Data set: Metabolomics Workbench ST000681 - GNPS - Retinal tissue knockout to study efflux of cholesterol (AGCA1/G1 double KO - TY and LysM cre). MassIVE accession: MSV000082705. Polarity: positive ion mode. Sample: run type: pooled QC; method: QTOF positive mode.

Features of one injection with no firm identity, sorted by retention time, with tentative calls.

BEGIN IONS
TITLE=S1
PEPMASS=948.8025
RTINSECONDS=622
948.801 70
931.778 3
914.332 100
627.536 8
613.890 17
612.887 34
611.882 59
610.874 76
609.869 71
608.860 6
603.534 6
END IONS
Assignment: Fragments: 627.536 C41H71O4+, 603.534 C39H71O4+. Ion formula probably C61H106NO6+. Some main peaks are unassigned, so the spectrum may be mixed.

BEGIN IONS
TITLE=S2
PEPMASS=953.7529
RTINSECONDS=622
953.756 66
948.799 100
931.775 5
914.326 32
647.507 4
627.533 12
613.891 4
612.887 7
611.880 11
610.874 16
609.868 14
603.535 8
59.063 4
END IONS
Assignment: Ion formula probably C61H102NaO6+. This ion alone may not settle the call. Some main peaks are unassigned, so the spectrum may be mixed.

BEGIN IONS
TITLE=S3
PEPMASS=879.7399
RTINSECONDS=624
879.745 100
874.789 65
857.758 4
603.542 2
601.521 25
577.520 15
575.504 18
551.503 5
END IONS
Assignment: Ion formula probably C55H100NaO6+. This scan alone may not settle the call.

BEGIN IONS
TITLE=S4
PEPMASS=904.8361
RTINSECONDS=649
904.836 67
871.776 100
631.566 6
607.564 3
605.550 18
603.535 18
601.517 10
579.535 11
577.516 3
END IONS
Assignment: Main product ions: 631.566 C41H75O4+, 605.550 C39H73O4+, 603.535 C39H71O4+, 579.535 C37H71O4+. Ion formula probably C57H110NO6+.

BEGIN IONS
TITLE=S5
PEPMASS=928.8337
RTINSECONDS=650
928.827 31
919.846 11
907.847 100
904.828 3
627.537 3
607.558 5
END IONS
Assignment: Ion formula probably C59H110NO6+. Some main peaks are unassigned, so the spectrum may be mixed.

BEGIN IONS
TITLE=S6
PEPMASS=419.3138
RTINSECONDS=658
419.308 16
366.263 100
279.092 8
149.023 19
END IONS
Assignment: Ion formula probably C26H43O4+. This scan alone may not settle the call. Some main peaks are unassigned, so the spectrum may be mixed.

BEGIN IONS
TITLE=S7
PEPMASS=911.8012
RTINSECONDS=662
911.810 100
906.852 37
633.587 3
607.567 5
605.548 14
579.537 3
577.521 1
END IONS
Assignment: Composition C57H108NaO6+; not identified further. This ion alone may not settle the call.

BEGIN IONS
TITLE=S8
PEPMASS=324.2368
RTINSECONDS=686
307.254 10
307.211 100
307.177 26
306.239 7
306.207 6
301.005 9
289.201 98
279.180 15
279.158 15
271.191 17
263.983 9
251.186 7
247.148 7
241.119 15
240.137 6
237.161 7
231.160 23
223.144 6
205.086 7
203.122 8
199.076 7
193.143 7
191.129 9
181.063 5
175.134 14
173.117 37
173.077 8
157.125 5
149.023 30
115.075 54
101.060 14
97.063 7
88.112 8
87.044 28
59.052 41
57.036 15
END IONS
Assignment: Precursor loses NH3 to 307.211, H2O + NH3 to 289.201, C2H7N to 279.180. Formula candidates: C15H34NO6+ (68% of fragment height). If C15H34NO6+: fragment formulas: 307.211 C15H31O6+, 289.201 C15H29O5+.

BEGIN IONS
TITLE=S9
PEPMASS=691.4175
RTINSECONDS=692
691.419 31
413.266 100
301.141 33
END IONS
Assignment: Ion formula probably C40H60NaO8+. This scan alone may not settle the call. Estimated probability 0.89.

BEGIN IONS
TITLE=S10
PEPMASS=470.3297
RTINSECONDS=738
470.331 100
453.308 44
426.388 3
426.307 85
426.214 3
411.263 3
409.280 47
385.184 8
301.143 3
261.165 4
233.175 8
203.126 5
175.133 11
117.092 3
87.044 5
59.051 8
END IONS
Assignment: Fragments with one fitting formula: 87.044 C4H7O2+. Formula candidates: C22H48NO9+ (69% of fragment height).

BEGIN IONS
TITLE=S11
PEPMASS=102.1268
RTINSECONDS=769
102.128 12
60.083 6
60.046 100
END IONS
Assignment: Ion formula probably C6H16N+. Some main peaks are unassigned, so the spectrum may be mixed.

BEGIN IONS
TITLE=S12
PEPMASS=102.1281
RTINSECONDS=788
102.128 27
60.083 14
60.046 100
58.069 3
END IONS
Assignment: Ion formula probably C6H16N+. Some main peaks are unassigned, so the spectrum may be mixed.

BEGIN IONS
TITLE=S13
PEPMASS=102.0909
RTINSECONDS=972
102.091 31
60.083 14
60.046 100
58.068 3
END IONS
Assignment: Ion formula probably C5H12NO+. Some main peaks are unassigned, so the spectrum may be mixed.

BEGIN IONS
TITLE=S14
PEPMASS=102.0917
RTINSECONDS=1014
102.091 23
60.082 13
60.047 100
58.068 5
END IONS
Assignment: Precursor loses C2H2O to 60.082. Ion formula probably C5H12NO+. Some main peaks are unassigned, so the spectrum may be mixed.

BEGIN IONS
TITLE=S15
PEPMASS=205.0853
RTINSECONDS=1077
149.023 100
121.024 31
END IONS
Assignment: Precursor loses C4H8 to 149.023. [M+H-H2O]+ of C12H14O4, probably Monobutyl phthalate, CCCCOC(=O)c1ccccc1C(=O)O. Class: Benzene and substituted derivatives. This scan alone may not settle the call. Estimated probability 0.75.
Ranked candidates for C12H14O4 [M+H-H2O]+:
- Monobutyl phthalate, CCCCOC(=O)c1ccccc1C(=O)O: 0.75
- not listed: 0.25
